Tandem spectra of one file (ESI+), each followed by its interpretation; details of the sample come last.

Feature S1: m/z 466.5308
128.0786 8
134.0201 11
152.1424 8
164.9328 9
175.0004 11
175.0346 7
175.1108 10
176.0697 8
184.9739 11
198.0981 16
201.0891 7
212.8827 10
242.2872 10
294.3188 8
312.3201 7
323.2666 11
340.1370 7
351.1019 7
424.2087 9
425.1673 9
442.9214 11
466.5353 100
Ion formula probably C32H68N+. A better scan would help confirm this. RT = 105 s

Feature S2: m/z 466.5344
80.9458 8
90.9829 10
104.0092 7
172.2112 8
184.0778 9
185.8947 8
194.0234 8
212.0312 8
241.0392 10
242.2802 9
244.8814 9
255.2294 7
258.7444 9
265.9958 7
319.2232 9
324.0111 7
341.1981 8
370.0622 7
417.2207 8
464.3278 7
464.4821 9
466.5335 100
Ion formula probably C32H68N+. RT = 135 s

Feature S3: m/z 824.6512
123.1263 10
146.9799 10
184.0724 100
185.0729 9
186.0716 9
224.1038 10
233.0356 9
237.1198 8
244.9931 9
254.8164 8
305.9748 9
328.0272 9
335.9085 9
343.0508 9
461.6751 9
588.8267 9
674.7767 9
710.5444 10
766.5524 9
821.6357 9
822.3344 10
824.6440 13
A weak lead: PC O-40:4, C48H90NO7P, [M+H]+. (p = 0.57). RT = 149 s.
Assigned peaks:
- 824.6440: C48H91NO7P+ (precursor)
- 710.5444: C41H77NO6P+ (loss of C7H14O)
- 233.0356: C12H10O3P+
- 224.1038: C8H19NO4P+

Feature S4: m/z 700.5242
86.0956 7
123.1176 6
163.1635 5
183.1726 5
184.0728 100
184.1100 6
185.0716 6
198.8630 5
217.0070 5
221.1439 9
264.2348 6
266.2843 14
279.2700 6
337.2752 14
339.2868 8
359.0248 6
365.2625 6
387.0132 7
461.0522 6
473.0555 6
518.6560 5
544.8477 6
Ion formula probably C39H75NO7P+. RT = 154 s.
Assigned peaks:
- 337.2752: C21H37O3+
- 279.2700: C19H35O+
- 266.2843: C18H36N+
- 184.1100: C6H19NO3P+
- 123.1176: C9H15+
- 86.0956: C5H12N+

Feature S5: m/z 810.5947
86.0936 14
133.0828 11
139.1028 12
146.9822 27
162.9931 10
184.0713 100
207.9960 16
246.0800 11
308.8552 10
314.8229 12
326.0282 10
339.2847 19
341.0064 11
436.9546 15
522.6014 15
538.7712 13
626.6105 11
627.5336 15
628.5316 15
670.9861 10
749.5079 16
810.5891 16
Ion formula probably C46H85NO8P+. A better scan would help confirm this. RT = 170 s

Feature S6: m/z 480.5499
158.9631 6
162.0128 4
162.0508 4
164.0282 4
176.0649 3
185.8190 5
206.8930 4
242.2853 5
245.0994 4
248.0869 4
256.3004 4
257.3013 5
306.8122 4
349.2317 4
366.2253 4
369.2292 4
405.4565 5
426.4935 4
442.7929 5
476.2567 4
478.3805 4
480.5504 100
Ion formula probably C33H70N+. RT = 178 s

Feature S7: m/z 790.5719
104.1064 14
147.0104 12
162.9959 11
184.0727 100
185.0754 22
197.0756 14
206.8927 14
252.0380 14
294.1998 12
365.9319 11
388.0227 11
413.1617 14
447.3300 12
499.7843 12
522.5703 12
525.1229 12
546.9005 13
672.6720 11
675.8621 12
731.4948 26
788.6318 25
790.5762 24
A weak lead: PC O-38:6;O, C46H82NO8P, [M+H-H2O]+. RT = 203 s

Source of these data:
Instrument: maXis
Method: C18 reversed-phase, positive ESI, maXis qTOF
Run type: blank
Data set: Cross Sectional CF Sputum Samples
